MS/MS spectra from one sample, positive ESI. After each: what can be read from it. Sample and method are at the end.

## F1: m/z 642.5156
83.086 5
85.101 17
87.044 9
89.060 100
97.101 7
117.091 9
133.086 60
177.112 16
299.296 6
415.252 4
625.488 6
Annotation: Tentatively CCCCCCCCCCCCCCCOCCOCCOCCOCCOCCOCCOCCOCCOCCO or a related isomer (C33H68O10, [M+NH4]+). Class: Organooxygen compounds. Confidence 0.51. RT = 11.6 min.
Structure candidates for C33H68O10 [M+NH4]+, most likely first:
- 51% CCCCCCCCCCCCCCCOCCOCCOCCOCCOCCOCCOCCOCCOCCO
- 49% none of these
Peak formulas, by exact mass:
- m/z 625.488 C33H69O10+ loss of NH3
- m/z 415.252 C18H39O10+
- m/z 177.112 C8H17O4+
- m/z 133.086 C6H13O3+
- m/z 117.091 C6H13O2+
- m/z 97.101 C7H13+
- m/z 89.060 C4H9O2+
- m/z 87.044 C4H7O2+
- m/z 85.101 C6H13+
- m/z 83.086 C6H11+

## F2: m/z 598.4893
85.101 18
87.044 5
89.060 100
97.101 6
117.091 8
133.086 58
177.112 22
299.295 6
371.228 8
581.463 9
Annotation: Tentatively CCCCCCCCCCCCCCCOCCOCCOCCOCCOCCOCCOCCOCCO or a related isomer (C31H64O9, [M+NH4]+). Class: Organooxygen compounds. Confidence 0.68. RT = 11.6 min.
Structure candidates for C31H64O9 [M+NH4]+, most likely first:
- 68% CCCCCCCCCCCCCCCOCCOCCOCCOCCOCCOCCOCCOCCO
- 32% none of these
Peak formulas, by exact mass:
- m/z 581.463 C31H65O9+ loss of NH3
- m/z 371.228 C16H35O9+
- m/z 299.295 C19H39O2+
- m/z 117.091 C6H13O2+
- m/z 97.101 C7H13+
- m/z 87.044 C4H7O2+
- m/z 85.101 C6H13+

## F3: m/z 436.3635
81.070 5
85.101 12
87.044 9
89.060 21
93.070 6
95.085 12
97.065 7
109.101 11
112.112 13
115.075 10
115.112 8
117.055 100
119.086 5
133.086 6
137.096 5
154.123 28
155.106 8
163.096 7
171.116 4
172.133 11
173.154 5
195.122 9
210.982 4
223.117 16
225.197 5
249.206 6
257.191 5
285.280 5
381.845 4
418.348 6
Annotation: Composition C23H50NO6+; not identified further. A better scan would help confirm this. Confidence 0.96. RT = 11.6 min.
Peak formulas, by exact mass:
- m/z 249.206 C13H29O4+ loss of C10H21NO2
- m/z 223.117 C9H19O6+
- m/z 195.122 C8H19O5+
- m/z 173.154 C10H21O2+
- m/z 172.133 C9H18NO2+
- m/z 171.116 C13H15+
- m/z 163.096 C7H15O4+
- m/z 155.106 C9H15O2+
- m/z 154.123 C9H16NO+
- m/z 137.096 C9H13O+
- m/z 119.086 C9H11+
- m/z 117.055 C5H9O3+
- m/z 115.112 C7H15O+
- m/z 115.075 C6H11O2+
- m/z 109.101 C8H13+
- m/z 97.065 C6H9O+
- m/z 95.085 C7H11+
- m/z 93.070 C7H9+
- m/z 87.044 C4H7O2+
- m/z 85.101 C6H13+
- m/z 81.070 C6H9+

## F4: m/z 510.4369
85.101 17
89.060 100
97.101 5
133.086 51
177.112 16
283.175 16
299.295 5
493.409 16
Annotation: Tentatively CCCCCCCCCCCCCCCOCCOCCOCCOCCOCCOCCO or a related isomer (C27H56O7, [M+NH4]+). Class: Organooxygen compounds. Confidence 0.51. RT = 11.6 min.
Structure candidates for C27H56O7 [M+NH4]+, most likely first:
- 51% CCCCCCCCCCCCCCCOCCOCCOCCOCCOCCOCCO
- 49% none of these
Peak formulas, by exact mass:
- m/z 493.409 C27H57O7+ loss of NH3
- m/z 283.175 C12H27O7+
- m/z 97.101 C7H13+
- m/z 85.101 C6H13+

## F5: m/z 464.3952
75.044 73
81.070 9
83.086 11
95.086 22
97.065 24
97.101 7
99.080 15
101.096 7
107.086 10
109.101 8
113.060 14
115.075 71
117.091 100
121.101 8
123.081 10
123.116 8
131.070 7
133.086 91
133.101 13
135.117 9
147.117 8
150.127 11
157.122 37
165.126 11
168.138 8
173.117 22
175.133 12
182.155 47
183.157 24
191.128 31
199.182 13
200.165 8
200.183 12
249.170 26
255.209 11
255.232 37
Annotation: Composition C25H54NO6+; not identified further. Class: Fatty Acyls. A better scan would help confirm this. Confidence 0.92. RT = 11.6 min.
Peak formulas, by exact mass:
- m/z 255.232 C16H31O2+
- m/z 249.170 C12H25O5+
- m/z 200.165 C11H22NO2+
- m/z 191.128 C9H19O4+
- m/z 182.155 C11H20NO+
- m/z 175.133 C9H19O3+
- m/z 173.117 C9H17O3+
- m/z 168.138 C10H18NO+
- m/z 165.126 C11H17O+
- m/z 157.122 C9H17O2+
- m/z 150.127 C10H16N+
- m/z 147.117 C11H15+
- m/z 135.117 C10H15+
- m/z 133.101 C10H13+
- m/z 131.070 C6H11O3+
- m/z 123.116 C9H15+
- m/z 123.081 C8H11O+
- m/z 121.101 C9H13+
- m/z 117.091 C6H13O2+
- m/z 115.075 C6H11O2+
- m/z 113.060 C6H9O2+
- m/z 109.101 C8H13+
- m/z 107.086 C8H11+
- m/z 101.096 C6H13O+
- m/z 99.080 C6H11O+
- m/z 97.101 C7H13+
- m/z 97.065 C6H9O+
- m/z 95.086 C7H11+
- m/z 83.086 C6H11+
- m/z 81.070 C6H9+
- m/z 75.044 C3H7O2+

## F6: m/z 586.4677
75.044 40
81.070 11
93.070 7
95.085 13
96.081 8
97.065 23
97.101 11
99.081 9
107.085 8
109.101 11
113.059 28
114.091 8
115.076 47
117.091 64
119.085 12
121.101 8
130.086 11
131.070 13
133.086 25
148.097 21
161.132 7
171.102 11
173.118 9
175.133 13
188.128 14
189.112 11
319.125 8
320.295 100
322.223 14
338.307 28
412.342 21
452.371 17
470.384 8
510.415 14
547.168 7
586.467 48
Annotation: Tentative composition C33H64NO7+. Confidence 0.82. RT = 11.6 min.
Peak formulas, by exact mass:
- m/z 586.467 C33H64NO7+ precursor
- m/z 510.415 C30H56NO5+ loss of C3H8O2
- m/z 470.384 C27H52NO5+ loss of C6H12O2
- m/z 412.342 C24H46NO4+ loss of C9H18O3
- m/z 322.223 C15H32NO6+
- m/z 320.295 C21H38NO+
- m/z 189.112 C9H17O4+
- m/z 188.128 C9H18NO3+
- m/z 175.133 C9H19O3+
- m/z 173.118 C9H17O3+
- m/z 171.102 C9H15O3+
- m/z 161.132 C12H17+
- m/z 148.097 C6H14NO3+
- m/z 131.070 C6H11O3+
- m/z 130.086 C6H12NO2+
- m/z 121.101 C9H13+
- m/z 119.085 C9H11+
- m/z 117.091 C6H13O2+
- m/z 115.076 C6H11O2+
- m/z 114.091 C6H12NO+
- m/z 113.059 C6H9O2+
- m/z 109.101 C8H13+
- m/z 107.085 C8H11+
- m/z 99.081 C6H11O+
- m/z 97.101 C7H13+
- m/z 97.065 C6H9O+
- m/z 96.081 C6H10N+
- m/z 95.085 C7H11+
- m/z 93.070 C7H9+
- m/z 81.070 C6H9+
- m/z 75.044 C3H7O2+

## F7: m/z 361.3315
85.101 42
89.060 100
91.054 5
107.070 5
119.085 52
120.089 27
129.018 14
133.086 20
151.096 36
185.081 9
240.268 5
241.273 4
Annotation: Likely 2-[2-(2-pentadecoxyethoxy)ethoxy]ethanol, CCCCCCCCCCCCCCCOCCOCCOCCO or a close isomer (C21H44O4, [M+H]+). Class: Organooxygen compounds. Confidence 0.71. RT = 11.7 min.
Structure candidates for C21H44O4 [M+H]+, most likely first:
- 71% 2-[2-(2-pentadecoxyethoxy)ethoxy]ethanol, CCCCCCCCCCCCCCCOCCOCCOCCO
- 29% none of these
Peak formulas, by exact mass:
- m/z 151.096 C6H15O4+
- m/z 119.085 C9H11+
- m/z 107.070 C4H11O3+
- m/z 91.054 C7H7+
- m/z 85.101 C6H13+

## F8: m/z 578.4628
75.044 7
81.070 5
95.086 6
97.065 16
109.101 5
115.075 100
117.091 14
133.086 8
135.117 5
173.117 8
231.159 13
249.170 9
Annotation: Tentative formulas, best first: C31H64NO8+ (score 0.74, explains 94%). Top candidate: [M+NH4]+ of C31H60O8. Under C31H64NO8+: fragment formulas: 249.170 C12H25O5+, 231.159 C12H23O4+, 173.117 C9H17O3+, 135.117 C10H15+, 117.091 C6H13O2+, 115.075 C6H11O2+, 109.101 C8H13+, 97.065 C6H9O+, 95.086 C7H11+, 81.070 C6H9+, 75.044 C3H7O2+. RT = 11.7 min

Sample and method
Source given for the study: environmental samples
MS platform: Q Exactive
Preparation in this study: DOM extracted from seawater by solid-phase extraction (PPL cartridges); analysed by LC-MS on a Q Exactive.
Extract: solid-phase extraction (PPL)
Material: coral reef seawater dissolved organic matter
Setting: coral reef
Method: Q Exactive LC-MS
Dataset: DOM - Curacao Coral Reef
Accession: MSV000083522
